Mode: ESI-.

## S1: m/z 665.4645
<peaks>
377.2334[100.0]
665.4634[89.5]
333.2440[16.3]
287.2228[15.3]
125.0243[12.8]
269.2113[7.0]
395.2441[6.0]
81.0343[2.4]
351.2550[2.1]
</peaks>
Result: Low-mass fragments fit 125.0243 C6H5O3-. Candidate ion formulas, none certain: C39H61N4O5- (score 0.19, explains 88%). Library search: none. Energy setting: 27.5.

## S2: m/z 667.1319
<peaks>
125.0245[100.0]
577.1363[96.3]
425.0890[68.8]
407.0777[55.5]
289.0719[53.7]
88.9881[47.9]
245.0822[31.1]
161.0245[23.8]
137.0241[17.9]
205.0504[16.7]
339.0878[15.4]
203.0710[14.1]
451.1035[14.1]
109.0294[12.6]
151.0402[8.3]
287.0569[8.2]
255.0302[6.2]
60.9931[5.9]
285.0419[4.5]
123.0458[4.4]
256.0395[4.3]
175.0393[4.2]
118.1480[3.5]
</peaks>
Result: Ion C32H27O16-, likely [M+HCOO]- of C31H26O14; structure open. Confidence 0.83. Energy setting: 27.5.
Assigned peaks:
577.1363: C30H25O12- (loss of C2H2O4)
451.1035: C24H19O9-
425.0890: C22H17O9-
407.0777: C22H15O8-
339.0878: C19H15O6-
289.0719: C15H13O6-
287.0569: C15H11O6-
245.0822: C14H13O4-
205.0504: C11H9O4-
203.0710: C12H11O3-
175.0393: C10H7O3-
161.0245: C9H5O3-
151.0402: C8H7O3-
137.0241: C7H5O3-
125.0245: C6H5O3-
123.0458: C7H7O2-
109.0294: C6H5O2-
88.9881: C2HO4-
60.9931: CHO3-
Chance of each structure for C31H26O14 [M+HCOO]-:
0.12 O=C(O)OC1Cc2c(O)cc(O)c(C3c4c(O)cc(O)cc4OC(c4ccc(O)c(O)c4)C3O)c2OC1c1ccc(O)c(O)c1 (in silico)
0.88 not listed

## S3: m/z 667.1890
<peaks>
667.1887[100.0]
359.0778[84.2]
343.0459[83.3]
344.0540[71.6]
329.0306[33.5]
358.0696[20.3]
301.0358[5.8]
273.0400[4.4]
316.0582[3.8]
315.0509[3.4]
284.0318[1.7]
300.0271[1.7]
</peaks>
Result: Tentatively COc1cc(-c2oc3cc(OC)c(OC)c(O)c3c(=O)c2OC2OC(COC3OC(C)C(O)C(O)C3O)C(O)C(O)C2O)ccc1O or a related isomer (C30H36O17, [M-H]-). Likely class: Flavonoids. Confidence 0.53. Energy setting: 27.5.
Assigned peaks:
667.1887: C30H35O17- (precursor)
359.0778: C18H15O8-
358.0696: C18H14O8-•
344.0540: C17H12O8-•
343.0459: C17H11O8-
329.0306: C16H9O8-
315.0509: C16H11O7-
301.0358: C15H9O7-
273.0400: C14H9O6-

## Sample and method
Species named by the depositors: Taxus wallichiana var. chinensis
MS platform: Q Exactive
Project: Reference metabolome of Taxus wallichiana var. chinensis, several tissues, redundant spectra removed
